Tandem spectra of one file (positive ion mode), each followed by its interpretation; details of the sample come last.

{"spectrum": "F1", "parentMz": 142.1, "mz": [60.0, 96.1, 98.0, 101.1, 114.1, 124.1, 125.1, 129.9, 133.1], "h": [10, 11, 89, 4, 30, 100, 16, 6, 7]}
The ion is C6H12N3O+. This scan alone may not settle the call. RT 15.3 min. CE 35.

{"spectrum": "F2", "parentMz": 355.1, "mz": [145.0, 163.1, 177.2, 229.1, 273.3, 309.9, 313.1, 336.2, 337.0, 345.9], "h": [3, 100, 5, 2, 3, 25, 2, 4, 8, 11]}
The ion is C16H19O9+. This scan alone may not settle the call. RT 17.7 min. CE 35.

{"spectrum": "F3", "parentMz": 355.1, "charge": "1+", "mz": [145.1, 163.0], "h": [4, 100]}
The ion is C16H19O9+. This scan alone may not settle the call. RT 17.9 min. CE 35.

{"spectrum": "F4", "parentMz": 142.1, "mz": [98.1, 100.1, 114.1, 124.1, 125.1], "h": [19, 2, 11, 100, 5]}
The ion is C6H12N3O+. This scan alone may not settle the call. RT 15.2 min. CE 35.

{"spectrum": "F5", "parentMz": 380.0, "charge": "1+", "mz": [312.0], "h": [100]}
Reads as inorganic or metal-containing ion. This scan alone may not settle the call. RT 16.1 min. CE 35.

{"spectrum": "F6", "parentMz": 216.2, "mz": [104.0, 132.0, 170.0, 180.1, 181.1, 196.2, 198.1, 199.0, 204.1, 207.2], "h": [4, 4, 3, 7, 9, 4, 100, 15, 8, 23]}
Best ion formula, uncertain: C11H22NO3+. This scan alone may not settle the call. RT 24.6 min. CE 35.

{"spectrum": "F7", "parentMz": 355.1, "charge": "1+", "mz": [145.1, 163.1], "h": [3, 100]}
The ion is C16H19O9+. This scan alone may not settle the call. RT 17.8 min. CE 35.

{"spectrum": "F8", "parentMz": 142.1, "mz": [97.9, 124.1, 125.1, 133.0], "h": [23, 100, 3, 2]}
The ion is C6H12N3O+. This scan alone may not settle the call. RT 15.1 min. CE 35.

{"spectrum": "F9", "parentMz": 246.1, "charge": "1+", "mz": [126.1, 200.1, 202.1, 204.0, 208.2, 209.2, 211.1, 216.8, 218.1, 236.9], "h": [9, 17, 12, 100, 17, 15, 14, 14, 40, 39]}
Best ion formula, uncertain: C13H16N3O2+. This scan alone may not settle the call. RT 16.4 min. CE 35.

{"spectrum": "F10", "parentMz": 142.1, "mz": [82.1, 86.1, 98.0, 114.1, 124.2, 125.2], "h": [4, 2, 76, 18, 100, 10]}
Best ion formula, uncertain: C6H12N3O+. This scan alone may not settle the call. RT 14.7 min. CE 35.

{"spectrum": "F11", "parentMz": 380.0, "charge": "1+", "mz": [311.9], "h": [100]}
Reads as inorganic or metal-containing ion. This scan alone may not settle the call. RT 16.0 min. CE 35.

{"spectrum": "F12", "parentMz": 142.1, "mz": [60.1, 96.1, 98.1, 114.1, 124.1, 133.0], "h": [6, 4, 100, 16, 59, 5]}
The ion is C6H12N3O+. This scan alone may not settle the call. RT 15.3 min. CE 35.

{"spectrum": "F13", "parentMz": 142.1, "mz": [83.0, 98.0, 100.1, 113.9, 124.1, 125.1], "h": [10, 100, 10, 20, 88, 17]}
The ion is C6H12N3O+. This scan alone may not settle the call. RT 15.3 min. CE 35.

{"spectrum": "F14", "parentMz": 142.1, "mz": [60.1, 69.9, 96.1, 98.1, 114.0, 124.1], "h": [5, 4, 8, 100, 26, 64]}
Best ion formula, uncertain: C6H12N3O+. This scan alone may not settle the call. RT 15.4 min. CE 35.
Candidates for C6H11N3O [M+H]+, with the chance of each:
  Histidinol, NC(CO)Cc1c[nH]cn1 (0.10)
  something else (0.90)

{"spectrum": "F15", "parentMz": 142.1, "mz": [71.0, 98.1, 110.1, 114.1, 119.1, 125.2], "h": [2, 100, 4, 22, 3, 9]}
Best ion formula, uncertain: C6H12N3O+. RT 14.8 min. CE 35.

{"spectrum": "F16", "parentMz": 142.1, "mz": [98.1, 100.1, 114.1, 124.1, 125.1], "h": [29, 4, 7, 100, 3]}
The ion is C6H12N3O+. This scan alone may not settle the call. RT 15.2 min. CE 35.

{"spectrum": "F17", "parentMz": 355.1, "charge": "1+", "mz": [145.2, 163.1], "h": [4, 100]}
[M+H]+ of C16H18O9; probably Chlorogenic Acid, O=C(C=Cc1ccc(O)c(O)c1)OC1CC(O)(C(=O)O)CC(O)C1O or a near isomer. This scan alone may not settle the call. RT 17.9 min. CE 35.
Candidates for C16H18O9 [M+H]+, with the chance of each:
  Chlorogenic Acid, O=C(C=Cc1ccc(O)c(O)c1)OC1CC(O)(C(=O)O)CC(O)C1O (0.43)
  Cryptochlorogenic acid, O=C(C=Cc1ccc(O)c(O)c1)OC1C(O)CC(O)(C(=O)O)CC1O (0.10)
  1-Caffeoylquinic acid, O=C(C=Cc1ccc(O)c(O)c1)OC1(C(=O)O)CC(O)C(O)C(O)C1 (0.08)
  O=C(C=Cc1ccc(O)c(O)c1)OC1CC(O)C(C(=O)O)C(O)C1O (0.03)
  O=C(C=Cc1ccc(O)c(O)c1)OC(=O)C1(O)CC(O)C(O)C(O)C1 (0.03)
  something else (0.33)

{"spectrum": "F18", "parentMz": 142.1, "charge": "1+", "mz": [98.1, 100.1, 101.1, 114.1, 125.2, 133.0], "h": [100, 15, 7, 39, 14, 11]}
The ion is C6H12N3O+. This scan alone may not settle the call. RT 15.3 min. CE 35.

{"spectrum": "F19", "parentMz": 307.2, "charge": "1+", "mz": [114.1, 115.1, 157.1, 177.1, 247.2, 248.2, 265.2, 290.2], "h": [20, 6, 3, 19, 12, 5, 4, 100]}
Best ion formula, uncertain: C15H23N4O3+. The call may need more than this one scan. RT 17.0 min. CE 35.

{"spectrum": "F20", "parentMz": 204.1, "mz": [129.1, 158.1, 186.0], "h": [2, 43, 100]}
Best ion formula, uncertain: C8H14NO5+. This scan alone may not settle the call. RT 16.9 min. CE 35.

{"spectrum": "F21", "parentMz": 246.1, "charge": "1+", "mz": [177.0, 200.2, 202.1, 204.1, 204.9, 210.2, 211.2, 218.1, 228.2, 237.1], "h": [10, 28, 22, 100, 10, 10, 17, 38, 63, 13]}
Best ion formula, uncertain: C13H16N3O2+. This scan alone may not settle the call. RT 16.4 min. CE 35.

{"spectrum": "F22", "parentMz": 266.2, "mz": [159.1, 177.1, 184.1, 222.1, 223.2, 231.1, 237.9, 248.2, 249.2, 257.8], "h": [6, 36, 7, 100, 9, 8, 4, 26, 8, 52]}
Reads as multiply charged ion. Another ion of the same compound would help confirm this. The spectrum may be mixed. RT 14.7 min. CE 35.

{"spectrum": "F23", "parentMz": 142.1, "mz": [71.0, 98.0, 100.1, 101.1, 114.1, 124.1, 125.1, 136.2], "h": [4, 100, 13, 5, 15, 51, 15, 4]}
The ion is C6H12N3O+. This scan alone may not settle the call. RT 15.4 min. CE 35.

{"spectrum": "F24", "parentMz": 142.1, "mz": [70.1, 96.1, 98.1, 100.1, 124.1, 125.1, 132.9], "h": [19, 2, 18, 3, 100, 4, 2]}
Best ion formula, uncertain: C6H12N3O+. RT 15.1 min. CE 35.
Candidates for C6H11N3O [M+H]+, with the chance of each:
  Histidinol, NC(CO)Cc1c[nH]cn1 (0.29)
  something else (0.71)

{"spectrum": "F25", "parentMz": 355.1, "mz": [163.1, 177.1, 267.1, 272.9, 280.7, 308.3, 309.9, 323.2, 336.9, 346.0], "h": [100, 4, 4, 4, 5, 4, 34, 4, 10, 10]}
The ion is C16H19O9+. This scan alone may not settle the call. RT 17.7 min. CE 35.

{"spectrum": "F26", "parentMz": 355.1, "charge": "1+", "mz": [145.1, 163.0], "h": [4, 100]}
The ion is C16H19O9+. This scan alone may not settle the call. RT 17.8 min. CE 35.

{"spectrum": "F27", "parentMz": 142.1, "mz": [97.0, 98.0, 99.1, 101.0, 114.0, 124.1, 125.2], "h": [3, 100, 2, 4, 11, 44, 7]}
Best ion formula, uncertain: C6H12N3O+. This scan alone may not settle the call. RT 14.8 min. CE 35.

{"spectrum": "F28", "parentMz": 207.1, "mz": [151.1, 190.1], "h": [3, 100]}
Best ion formula, uncertain: C12H19N2O+. This scan alone may not settle the call. RT 16.8 min. CE 35.

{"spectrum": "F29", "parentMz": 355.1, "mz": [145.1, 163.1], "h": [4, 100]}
The ion is C16H19O9+. This scan alone may not settle the call. RT 17.9 min. CE 35.

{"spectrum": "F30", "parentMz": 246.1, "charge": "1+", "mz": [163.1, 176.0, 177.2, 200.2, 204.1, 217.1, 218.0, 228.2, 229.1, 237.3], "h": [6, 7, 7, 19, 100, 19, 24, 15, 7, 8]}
Best ion formula, uncertain: C13H16N3O2+. This scan alone may not settle the call. RT 16.5 min. CE 35.

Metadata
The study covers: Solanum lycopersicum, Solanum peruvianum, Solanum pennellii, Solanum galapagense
MS platform: LTQ-FT (Thermo Fisher Scientific)
Run details: tissue: fruit; cultivar: LA3858; organism: Solanum peruvianum
Title: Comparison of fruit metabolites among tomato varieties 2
